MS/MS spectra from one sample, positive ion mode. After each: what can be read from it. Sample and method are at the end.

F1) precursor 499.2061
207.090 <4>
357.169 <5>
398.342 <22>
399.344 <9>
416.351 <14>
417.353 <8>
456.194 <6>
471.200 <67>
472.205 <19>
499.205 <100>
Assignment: Best ion formula, uncertain: C25H28N6NaO4+. Another ion of the same compound would help confirm this. RT = 3.6 min

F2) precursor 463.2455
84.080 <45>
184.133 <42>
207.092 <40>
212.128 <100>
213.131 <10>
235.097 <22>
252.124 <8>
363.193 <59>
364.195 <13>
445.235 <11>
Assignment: Likely formula C25H30N6O3 ([M+H]+, ion C25H31N6O3+). A better scan would help confirm this. RT = 3.6 min

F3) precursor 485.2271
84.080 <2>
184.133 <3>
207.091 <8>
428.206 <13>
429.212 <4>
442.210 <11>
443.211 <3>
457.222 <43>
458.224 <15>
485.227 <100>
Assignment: Main product ions: 207.091 C14H11N2+, 184.133 C10H18NO2+, 84.080 C5H10N+. Best ion formula, uncertain: C25H30N6NaO3+. RT = 3.6 min

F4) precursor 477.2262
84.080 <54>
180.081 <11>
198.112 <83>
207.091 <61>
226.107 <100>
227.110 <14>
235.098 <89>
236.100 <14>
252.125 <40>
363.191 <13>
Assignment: Assigned ions: 363.191 C20H23N6O+, 235.098 C14H11N4+, 226.107 C11H16NO4+, 207.091 C14H11N2+, 198.112 C10H16NO3+, 84.080 C5H10N+. Likely formula C25H28N6O4 ([M+H]+, ion C25H29N6O4+). RT = 3.7 min.
Structure candidates for C25H28N6O4 [M+H]+, most likely first: O=C(O)CCCC(=O)NC1(C(=O)NCc2ccc(-c3ccccc3-c3nn[nH]n3)cc2)CCCC1 (in silico) 13%; none of these 87%

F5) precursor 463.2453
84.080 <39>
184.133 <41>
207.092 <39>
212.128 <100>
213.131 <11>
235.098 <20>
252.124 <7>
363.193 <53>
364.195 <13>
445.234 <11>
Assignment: Likely formula C25H30N6O3 ([M+H]+, ion C25H31N6O3+). RT = 3.7 min

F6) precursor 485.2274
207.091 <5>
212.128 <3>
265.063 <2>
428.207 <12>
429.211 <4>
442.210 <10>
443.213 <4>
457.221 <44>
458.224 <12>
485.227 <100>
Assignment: Assigned ions: 428.207 C25H26N5O2+, 212.128 C11H18NO3+, 207.091 C14H11N2+. Best ion formula, uncertain: C25H30N6NaO3+. RT = 3.7 min

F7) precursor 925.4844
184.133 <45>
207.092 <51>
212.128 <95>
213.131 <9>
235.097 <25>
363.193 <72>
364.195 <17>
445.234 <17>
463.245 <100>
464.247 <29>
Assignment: Best ion formula, uncertain: C50H61N12O6+. Another ion of the same compound would help confirm this. RT = 3.7 min

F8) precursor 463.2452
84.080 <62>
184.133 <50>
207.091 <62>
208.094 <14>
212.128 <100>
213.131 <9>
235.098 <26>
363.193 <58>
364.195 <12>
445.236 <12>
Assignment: Fragment formulas: 363.193 C20H23N6O+, 235.098 C14H11N4+, 212.128 C11H18NO3+, 207.091 C14H11N2+, 184.133 C10H18NO2+, 84.080 C5H10N+. Likely formula C25H30N6O3 ([M+H]+, ion C25H31N6O3+). RT = 3.7 min

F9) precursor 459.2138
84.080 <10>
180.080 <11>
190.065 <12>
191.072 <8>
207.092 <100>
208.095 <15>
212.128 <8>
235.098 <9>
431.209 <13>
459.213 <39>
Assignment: Main product ions: 207.092 C14H11N2+, 190.065 C14H8N+, 180.080 C13H10N+, 84.080 C5H10N+. Likely formula C25H26N6O3 ([M+H]+, ion C25H27N6O3+). Class: Benzene and substituted derivatives. RT = 3.7 min.
Structure candidates for C25H26N6O3 [M+H]+, most likely first: CCCCc1nc(C)c(CC(=O)O)c(=O)n1Cc1ccc(-c2ccccc2-c2nn[nH]n2)cc1 30%; CC(=O)CCC1=NC2(CCC(O)C2)C(=O)N1Cc1ccc(-c2ccccc2-c2nn[nH]n2)cc1 24%; none of these 46%

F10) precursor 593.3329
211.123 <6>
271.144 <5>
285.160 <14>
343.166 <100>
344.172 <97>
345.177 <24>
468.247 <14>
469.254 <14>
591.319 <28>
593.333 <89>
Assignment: Peaks explained: 468.247 C26H34N3O5+, 343.166 C19H23N2O4+, 285.160 C17H21N2O2+. Likely formula C33H44N4O6 ([M+H]+, ion C33H45N4O6+). Class: Tetrapyrroles and derivatives. RT = 3.7 min.
Structure candidates for C33H44N4O6 [M+H]+, most likely first: CCC1=C(C)C(=O)NC1CC1=NC(=Cc2[nH]c(CC3NC(=O)C(CC)C3C)c(C)c2CCC(=O)O)C(CCC(=O)O)=C1C (in silico) 12%; CCC=C(C)C(Cc1[nH]c(C=C2N=C(CC3NC(=O)C(C)=C3CC)C(C)=C2CCC(=O)O)c(CCC(=O)O)c1C)NC=O 4%; none of these 84%

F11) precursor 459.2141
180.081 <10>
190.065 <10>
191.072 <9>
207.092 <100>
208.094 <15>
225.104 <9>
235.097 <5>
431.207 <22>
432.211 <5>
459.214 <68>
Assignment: Peaks explained: 207.092 C14H11N2+, 190.065 C14H8N+, 180.081 C13H10N+. Likely formula C25H26N6O3 ([M+H]+, ion C25H27N6O3+). Class: Benzene and substituted derivatives. RT = 3.7 min.
Structure candidates for C25H26N6O3 [M+H]+, most likely first: CCCCc1nc(C)c(CC(=O)O)c(=O)n1Cc1ccc(-c2ccccc2-c2nn[nH]n2)cc1 30%; CC(=O)CCC1=NC2(CCC(O)C2)C(=O)N1Cc1ccc(-c2ccccc2-c2nn[nH]n2)cc1 24%; none of these 46%

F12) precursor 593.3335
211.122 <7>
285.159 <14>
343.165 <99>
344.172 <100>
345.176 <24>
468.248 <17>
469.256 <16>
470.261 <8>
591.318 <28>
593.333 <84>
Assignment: Peaks explained: 468.248 C26H34N3O5+, 343.165 C19H23N2O4+, 285.159 C17H21N2O2+, 211.122 C14H15N2+. Likely formula C33H44N4O6 ([M+H]+, ion C33H45N4O6+). Class: Tetrapyrroles and derivatives. RT = 3.7 min.
Structure candidates for C33H44N4O6 [M+H]+, most likely first: CCC1=C(C)C(=O)NC1CC1=NC(=Cc2[nH]c(CC3NC(=O)C(CC)C3C)c(C)c2CCC(=O)O)C(CCC(=O)O)=C1C (in silico) 12%; CCC=C(C)C(Cc1[nH]c(C=C2N=C(CC3NC(=O)C(C)=C3CC)C(C)=C2CCC(=O)O)c(CCC(=O)O)c1C)NC=O 4%; none of these 84%

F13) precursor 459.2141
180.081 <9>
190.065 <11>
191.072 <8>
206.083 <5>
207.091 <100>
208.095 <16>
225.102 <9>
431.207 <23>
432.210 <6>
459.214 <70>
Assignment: Assigned ions: 207.091 C14H11N2+, 190.065 C14H8N+, 180.081 C13H10N+. Likely formula C25H26N6O3 ([M+H]+, ion C25H27N6O3+). RT = 3.7 min.
Structure candidates for C25H26N6O3 [M+H]+, most likely first: CCCCc1nc(C)c(CC(=O)O)c(=O)n1Cc1ccc(-c2ccccc2-c2nn[nH]n2)cc1 30%; CC(=O)CCC1=NC2(CCC(O)C2)C(=O)N1Cc1ccc(-c2ccccc2-c2nn[nH]n2)cc1 24%; none of these 46%

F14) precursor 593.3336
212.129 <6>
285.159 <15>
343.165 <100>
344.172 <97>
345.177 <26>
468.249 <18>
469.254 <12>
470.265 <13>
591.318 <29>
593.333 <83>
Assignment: Peaks explained: 468.249 C26H34N3O5+, 343.165 C19H23N2O4+, 285.159 C17H21N2O2+. Likely formula C33H44N4O6 ([M+H]+, ion C33H45N4O6+). Class: Tetrapyrroles and derivatives. RT = 3.7 min.
Structure candidates for C33H44N4O6 [M+H]+, most likely first: CCC1=C(C)C(=O)NC1CC1=NC(=Cc2[nH]c(CC3NC(=O)C(CC)C3C)c(C)c2CCC(=O)O)C(CCC(=O)O)=C1C (in silico) 12%; CCC=C(C)C(Cc1[nH]c(C=C2N=C(CC3NC(=O)C(C)=C3CC)C(C)=C2CCC(=O)O)c(CCC(=O)O)c1C)NC=O 4%; none of these 84%

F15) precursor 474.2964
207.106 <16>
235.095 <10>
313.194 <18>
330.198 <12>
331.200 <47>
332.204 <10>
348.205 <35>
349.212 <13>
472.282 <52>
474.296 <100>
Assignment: Unassigned. RT = 3.7 min

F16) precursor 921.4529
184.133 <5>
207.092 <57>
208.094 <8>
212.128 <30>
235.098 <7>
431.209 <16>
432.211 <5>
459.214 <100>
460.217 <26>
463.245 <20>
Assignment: Likely formula C25H28N6O3 ([2M+H]+, ion C50H57N12O6+). Another ion of the same compound would help confirm this. RT = 3.7 min

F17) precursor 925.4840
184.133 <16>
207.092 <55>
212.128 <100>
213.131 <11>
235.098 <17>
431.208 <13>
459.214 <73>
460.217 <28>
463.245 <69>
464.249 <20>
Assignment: Best ion formula, uncertain: C50H61N12O6+. Another ion of the same compound would help confirm this. RT = 3.7 min

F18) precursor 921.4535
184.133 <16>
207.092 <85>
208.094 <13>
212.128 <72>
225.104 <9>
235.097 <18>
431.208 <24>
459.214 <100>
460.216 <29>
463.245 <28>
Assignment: Best ion formula, uncertain: C50H57N12O6+. Another ion of the same compound would help confirm this. RT = 3.7 min

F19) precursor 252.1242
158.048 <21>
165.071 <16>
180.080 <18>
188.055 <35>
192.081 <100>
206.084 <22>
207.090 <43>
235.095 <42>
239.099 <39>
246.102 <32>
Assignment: Likely formula C14H13N5 ([M+H]+, ion C14H14N5+). RT = 3.8 min

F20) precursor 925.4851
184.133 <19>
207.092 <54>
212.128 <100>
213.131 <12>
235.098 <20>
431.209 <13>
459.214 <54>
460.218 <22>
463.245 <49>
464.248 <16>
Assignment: Likely formula C25H30N6O3 ([2M+H]+, ion C50H61N12O6+). Another ion of the same compound would help confirm this. RT = 3.8 min

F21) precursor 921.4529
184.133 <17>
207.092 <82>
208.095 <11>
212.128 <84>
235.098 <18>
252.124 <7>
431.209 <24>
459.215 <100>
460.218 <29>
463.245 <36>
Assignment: Likely formula C25H28N6O3 ([2M+H]+, ion C50H57N12O6+). Another ion of the same compound would help confirm this. RT = 3.8 min

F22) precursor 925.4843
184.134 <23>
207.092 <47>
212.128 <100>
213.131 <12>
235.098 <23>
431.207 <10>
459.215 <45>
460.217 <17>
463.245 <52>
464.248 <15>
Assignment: Likely formula C25H30N6O3 ([2M+H]+, ion C50H61N12O6+). Another ion of the same compound would help confirm this. RT = 3.8 min

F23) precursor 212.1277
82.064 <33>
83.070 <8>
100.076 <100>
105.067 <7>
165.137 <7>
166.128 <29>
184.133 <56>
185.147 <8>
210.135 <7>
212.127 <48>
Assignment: Best ion formula, uncertain: C11H18NO3+. The call may need more than this one scan. RT = 3.8 min

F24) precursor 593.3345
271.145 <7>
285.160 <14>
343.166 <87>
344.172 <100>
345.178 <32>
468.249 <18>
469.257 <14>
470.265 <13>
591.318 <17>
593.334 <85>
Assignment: Main product ions: 469.257 C28H37O6+, 468.249 C26H34N3O5+, 343.166 C19H23N2O4+. Likely formula C33H44N4O6 ([M+H]+, ion C33H45N4O6+). Class: Tetrapyrroles and derivatives. RT = 3.8 min.
Structure candidates for C33H44N4O6 [M+H]+, most likely first: CCC1=C(C)C(=O)NC1CC1=NC(=Cc2[nH]c(CC3NC(=O)C(CC)C3C)c(C)c2CCC(=O)O)C(CCC(=O)O)=C1C (in silico) 12%; CCC=C(C)C(Cc1[nH]c(C=C2N=C(CC3NC(=O)C(C)=C3CC)C(C)=C2CCC(=O)O)c(CCC(=O)O)c1C)NC=O 4%; none of these 84%

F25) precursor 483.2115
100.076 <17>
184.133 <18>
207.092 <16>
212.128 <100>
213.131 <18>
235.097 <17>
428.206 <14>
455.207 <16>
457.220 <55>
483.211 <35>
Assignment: Likely formula C25H28N6O3 ([M+Na]+, ion C25H28N6NaO3+). Another ion of the same compound would help confirm this. RT = 3.8 min

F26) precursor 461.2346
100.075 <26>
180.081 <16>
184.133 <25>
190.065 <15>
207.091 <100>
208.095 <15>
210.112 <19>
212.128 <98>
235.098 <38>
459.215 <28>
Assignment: Unassigned. RT = 3.8 min

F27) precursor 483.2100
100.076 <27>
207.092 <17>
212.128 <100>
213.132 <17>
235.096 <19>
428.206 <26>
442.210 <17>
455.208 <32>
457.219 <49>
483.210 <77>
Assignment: Likely formula C25H28N6O3 ([M+Na]+, ion C25H28N6NaO3+). Another ion of the same compound would help confirm this. RT = 3.8 min

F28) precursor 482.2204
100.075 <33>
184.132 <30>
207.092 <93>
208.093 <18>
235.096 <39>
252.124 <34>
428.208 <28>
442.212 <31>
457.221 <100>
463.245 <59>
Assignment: No annotation. RT = 3.8 min

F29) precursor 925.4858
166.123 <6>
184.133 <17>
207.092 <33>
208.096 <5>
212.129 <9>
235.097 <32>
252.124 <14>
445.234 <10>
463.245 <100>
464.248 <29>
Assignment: Likely formula C25H30N6O3 ([2M+H]+, ion C50H61N12O6+). Another ion of the same compound would help confirm this. RT = 3.8 min

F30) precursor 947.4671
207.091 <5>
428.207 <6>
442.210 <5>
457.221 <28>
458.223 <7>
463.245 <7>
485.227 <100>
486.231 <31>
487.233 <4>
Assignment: Likely formula C25H30N6O3 ([2M+Na]+, ion C50H60N12NaO6+). Another ion of the same compound would help confirm this. RT = 3.8 min

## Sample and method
Species: Homo sapiens
MS platform: maXis
Study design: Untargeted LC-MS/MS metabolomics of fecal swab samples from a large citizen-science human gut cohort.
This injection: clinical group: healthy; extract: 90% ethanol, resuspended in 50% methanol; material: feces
Study: AmericanGut3K dataset
Repository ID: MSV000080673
